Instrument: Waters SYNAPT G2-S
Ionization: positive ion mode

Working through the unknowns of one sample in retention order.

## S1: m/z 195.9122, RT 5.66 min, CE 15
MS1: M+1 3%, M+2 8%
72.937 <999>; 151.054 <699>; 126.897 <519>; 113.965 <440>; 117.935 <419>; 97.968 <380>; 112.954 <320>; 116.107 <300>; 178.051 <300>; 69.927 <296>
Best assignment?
Likely inorganic or metal-containing ion. A better scan would help confirm this.

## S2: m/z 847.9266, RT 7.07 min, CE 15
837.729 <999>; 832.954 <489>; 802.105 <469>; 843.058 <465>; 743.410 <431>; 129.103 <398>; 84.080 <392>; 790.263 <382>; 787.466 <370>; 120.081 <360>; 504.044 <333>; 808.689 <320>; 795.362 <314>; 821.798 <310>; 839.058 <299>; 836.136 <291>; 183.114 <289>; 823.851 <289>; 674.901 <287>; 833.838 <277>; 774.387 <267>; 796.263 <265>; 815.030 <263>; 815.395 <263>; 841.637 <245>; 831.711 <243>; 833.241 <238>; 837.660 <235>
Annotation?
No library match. Formula: undetermined. The spectrum may be mixed.

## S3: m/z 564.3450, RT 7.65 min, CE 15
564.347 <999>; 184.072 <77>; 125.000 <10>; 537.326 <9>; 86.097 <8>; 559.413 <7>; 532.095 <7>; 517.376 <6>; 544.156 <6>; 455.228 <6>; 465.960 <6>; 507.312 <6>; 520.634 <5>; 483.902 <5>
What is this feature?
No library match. Formula candidates: C31H51NO6P+ (57% of fragment height). The spectrum may be mixed.

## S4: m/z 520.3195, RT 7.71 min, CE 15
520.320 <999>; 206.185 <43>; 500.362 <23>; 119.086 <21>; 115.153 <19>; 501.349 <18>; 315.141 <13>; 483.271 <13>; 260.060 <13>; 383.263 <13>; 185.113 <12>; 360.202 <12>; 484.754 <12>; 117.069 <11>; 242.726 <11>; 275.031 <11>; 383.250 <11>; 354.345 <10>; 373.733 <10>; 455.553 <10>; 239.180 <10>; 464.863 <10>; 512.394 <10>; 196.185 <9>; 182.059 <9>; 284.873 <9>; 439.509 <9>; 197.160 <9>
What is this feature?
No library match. Formula: undetermined. The spectrum may be mixed.

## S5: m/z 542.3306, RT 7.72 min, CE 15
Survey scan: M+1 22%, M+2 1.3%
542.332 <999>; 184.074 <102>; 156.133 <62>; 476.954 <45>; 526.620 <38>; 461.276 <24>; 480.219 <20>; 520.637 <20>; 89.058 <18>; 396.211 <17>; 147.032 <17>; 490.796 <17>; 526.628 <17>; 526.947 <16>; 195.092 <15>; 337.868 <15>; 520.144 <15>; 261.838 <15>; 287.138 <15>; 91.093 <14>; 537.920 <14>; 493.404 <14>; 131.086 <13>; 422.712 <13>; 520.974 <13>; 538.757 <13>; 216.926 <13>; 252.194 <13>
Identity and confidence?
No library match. Formula: undetermined.

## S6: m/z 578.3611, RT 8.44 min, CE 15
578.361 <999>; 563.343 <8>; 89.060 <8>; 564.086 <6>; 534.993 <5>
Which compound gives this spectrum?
Likely multiply charged ion. Another ion of the same compound would help confirm this. The spectrum may be mixed.

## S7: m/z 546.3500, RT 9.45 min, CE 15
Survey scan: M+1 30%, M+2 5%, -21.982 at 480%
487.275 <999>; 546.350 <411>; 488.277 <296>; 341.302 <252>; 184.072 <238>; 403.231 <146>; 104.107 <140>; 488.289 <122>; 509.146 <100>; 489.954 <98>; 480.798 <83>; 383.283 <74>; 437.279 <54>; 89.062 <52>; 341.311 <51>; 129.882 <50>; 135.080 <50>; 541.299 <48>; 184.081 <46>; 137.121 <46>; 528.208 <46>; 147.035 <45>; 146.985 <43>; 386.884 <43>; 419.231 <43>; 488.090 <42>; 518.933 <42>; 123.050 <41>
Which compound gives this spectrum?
Ion formula C26H54NNaO7P+; adduct and structure open.

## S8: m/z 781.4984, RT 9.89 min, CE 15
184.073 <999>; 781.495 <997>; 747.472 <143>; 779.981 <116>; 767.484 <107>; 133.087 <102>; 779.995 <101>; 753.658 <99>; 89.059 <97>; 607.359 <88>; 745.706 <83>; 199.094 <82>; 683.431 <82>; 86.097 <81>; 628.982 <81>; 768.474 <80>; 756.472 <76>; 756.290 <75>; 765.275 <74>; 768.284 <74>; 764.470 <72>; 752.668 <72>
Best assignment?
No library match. Formula: undetermined. The spectrum may be mixed.

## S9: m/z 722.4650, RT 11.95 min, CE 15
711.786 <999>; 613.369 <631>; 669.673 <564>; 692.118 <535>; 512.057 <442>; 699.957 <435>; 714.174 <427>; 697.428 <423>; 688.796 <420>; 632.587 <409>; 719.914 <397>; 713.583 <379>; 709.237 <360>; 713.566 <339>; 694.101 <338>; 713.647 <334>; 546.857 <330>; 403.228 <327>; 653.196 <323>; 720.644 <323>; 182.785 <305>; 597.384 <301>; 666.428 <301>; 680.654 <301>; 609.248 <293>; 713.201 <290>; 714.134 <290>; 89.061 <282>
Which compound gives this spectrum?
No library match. Formula: undetermined. The spectrum may be mixed.

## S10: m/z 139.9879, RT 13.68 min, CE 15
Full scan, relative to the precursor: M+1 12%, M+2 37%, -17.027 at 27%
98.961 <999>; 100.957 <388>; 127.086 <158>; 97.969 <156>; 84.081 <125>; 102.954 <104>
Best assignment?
Likely inorganic or metal-containing ion. A better scan would help confirm this.

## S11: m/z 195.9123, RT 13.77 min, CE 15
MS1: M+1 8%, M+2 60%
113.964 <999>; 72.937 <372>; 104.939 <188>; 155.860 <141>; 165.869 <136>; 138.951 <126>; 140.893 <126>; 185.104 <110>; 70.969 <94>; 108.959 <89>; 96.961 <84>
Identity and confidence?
Likely inorganic or metal-containing ion. A better scan would help confirm this.

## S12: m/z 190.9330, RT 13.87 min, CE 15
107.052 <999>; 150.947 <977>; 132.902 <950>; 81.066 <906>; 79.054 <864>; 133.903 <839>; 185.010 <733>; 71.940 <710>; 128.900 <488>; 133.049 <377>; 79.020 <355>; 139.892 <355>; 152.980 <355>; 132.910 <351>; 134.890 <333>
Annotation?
Likely inorganic or metal-containing ion. A better scan would help confirm this.

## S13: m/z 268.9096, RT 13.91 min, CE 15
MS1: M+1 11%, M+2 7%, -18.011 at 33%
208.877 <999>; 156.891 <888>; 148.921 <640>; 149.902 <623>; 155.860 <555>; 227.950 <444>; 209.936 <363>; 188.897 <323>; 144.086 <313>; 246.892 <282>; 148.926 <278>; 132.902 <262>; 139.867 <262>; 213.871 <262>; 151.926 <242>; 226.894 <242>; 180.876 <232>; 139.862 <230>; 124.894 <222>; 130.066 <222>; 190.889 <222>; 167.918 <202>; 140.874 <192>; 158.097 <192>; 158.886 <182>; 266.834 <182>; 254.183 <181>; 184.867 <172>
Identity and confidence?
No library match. Formula: undetermined. Losses from the precursor: C5H7NO3 to 139.867.

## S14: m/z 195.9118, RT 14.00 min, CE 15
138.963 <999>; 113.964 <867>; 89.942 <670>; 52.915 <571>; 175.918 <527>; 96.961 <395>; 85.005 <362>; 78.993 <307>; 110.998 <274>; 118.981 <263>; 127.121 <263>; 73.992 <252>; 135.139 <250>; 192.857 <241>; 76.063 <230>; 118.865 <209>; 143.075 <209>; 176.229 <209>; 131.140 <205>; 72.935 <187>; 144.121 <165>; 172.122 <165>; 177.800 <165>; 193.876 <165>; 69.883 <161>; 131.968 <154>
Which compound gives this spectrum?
Likely inorganic or metal-containing ion. A better scan would help confirm this.

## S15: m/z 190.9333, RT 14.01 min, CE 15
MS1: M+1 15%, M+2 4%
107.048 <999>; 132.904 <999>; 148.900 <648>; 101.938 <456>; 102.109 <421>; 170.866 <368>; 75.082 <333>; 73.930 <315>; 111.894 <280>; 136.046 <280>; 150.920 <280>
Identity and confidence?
Likely inorganic or metal-containing ion. A better scan would help confirm this.

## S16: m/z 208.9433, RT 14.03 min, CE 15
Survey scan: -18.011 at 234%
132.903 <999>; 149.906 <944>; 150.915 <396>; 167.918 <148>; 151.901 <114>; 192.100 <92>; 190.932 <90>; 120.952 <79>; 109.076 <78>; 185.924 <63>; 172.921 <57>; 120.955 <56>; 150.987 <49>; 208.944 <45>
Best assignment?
Likely inorganic or metal-containing ion.

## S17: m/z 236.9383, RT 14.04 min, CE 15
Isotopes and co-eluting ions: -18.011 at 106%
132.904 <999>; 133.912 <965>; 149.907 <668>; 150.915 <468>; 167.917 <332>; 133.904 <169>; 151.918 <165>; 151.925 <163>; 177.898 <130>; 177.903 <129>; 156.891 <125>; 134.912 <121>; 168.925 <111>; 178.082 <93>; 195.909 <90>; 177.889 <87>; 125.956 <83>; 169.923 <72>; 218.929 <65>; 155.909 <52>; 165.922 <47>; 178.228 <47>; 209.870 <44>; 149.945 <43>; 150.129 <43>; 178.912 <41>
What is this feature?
Likely inorganic or metal-containing ion.

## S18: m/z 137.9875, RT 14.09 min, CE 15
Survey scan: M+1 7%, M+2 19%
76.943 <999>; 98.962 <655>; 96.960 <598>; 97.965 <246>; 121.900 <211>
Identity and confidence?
Likely inorganic or metal-containing ion. A better scan would help confirm this.

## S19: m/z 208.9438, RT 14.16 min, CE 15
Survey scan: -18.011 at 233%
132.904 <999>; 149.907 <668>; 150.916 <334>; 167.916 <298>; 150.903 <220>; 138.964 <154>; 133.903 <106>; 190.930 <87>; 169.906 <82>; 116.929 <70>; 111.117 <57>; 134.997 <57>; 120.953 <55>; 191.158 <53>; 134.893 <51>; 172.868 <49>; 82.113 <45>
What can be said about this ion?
Likely inorganic or metal-containing ion.
